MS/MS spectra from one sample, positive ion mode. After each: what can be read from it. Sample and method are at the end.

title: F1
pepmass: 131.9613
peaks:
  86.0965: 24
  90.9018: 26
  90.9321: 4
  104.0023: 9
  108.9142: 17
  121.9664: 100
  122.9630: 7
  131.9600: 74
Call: Reads as inorganic or metal-containing ion. Confidence 0.80. It comes off at 442 s.

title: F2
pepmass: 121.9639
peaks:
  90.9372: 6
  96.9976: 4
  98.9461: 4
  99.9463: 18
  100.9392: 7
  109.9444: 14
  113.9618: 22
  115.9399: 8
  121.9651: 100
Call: Reads as inorganic or metal-containing ion. Confidence 0.80. It comes off at 443 s.

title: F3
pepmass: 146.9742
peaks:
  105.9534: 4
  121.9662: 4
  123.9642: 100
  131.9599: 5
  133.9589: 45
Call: Reads as inorganic or metal-containing ion. Confidence 0.80. It comes off at 445 s.

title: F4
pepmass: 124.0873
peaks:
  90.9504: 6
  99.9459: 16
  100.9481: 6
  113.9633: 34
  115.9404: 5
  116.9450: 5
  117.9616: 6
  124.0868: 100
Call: Reads as inorganic or metal-containing ion. Confidence 0.80. It comes off at 448 s.

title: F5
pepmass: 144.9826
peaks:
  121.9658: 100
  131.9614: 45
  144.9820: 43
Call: Reads as inorganic or metal-containing ion. Confidence 0.80. It comes off at 452 s.

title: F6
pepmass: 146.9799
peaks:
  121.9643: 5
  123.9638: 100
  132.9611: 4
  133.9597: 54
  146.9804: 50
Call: Reads as inorganic or metal-containing ion. Confidence 0.80. It comes off at 454 s.

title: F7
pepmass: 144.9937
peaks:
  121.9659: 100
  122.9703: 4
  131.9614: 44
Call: Reads as inorganic or metal-containing ion. Confidence 0.80. It comes off at 458 s.

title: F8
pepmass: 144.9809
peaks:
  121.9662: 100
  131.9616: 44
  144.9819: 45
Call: Reads as inorganic or metal-containing ion. Confidence 0.80. It comes off at 461 s.

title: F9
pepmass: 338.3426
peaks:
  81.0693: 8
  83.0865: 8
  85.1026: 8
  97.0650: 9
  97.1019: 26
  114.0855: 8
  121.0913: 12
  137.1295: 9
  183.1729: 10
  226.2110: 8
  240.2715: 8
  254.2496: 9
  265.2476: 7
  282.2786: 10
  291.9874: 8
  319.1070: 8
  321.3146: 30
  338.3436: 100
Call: Neutral losses: NH3 to 321.3146, C4H8 to 282.2786. No confident formula. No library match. It comes off at 462 s.

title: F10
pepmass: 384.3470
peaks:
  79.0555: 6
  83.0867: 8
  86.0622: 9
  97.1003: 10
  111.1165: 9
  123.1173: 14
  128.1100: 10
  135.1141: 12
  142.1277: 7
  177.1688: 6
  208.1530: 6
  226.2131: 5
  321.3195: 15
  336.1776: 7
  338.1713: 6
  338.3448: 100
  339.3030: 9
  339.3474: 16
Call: The ion is C23H46NO3+. It comes off at 463 s.

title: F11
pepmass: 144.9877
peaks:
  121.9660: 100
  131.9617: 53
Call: Reads as inorganic or metal-containing ion. Confidence 0.80. It comes off at 466 s.

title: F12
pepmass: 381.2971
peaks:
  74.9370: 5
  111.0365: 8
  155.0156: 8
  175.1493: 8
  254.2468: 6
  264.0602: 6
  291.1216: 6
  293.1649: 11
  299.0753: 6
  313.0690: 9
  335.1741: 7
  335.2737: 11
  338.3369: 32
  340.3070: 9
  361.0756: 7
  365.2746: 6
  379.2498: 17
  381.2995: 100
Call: Best ion formula, uncertain: C21H42NaO4+. A better scan would help confirm this. It comes off at 468 s.

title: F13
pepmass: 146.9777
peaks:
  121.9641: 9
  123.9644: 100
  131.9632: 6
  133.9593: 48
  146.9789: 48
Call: Reads as inorganic or metal-containing ion. Confidence 0.80. It comes off at 469 s.

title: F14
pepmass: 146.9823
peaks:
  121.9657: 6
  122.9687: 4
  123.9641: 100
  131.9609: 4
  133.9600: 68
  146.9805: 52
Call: Reads as inorganic or metal-containing ion. Confidence 0.80. It comes off at 469 s.

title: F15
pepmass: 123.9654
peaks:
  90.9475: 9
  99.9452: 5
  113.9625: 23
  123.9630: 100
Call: Reads as inorganic or metal-containing ion. Confidence 0.80. It comes off at 470 s.

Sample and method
Instrument: maXis
Study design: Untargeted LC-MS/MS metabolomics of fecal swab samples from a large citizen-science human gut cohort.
Run details: run type: blank
Study: AmericanGut3K dataset
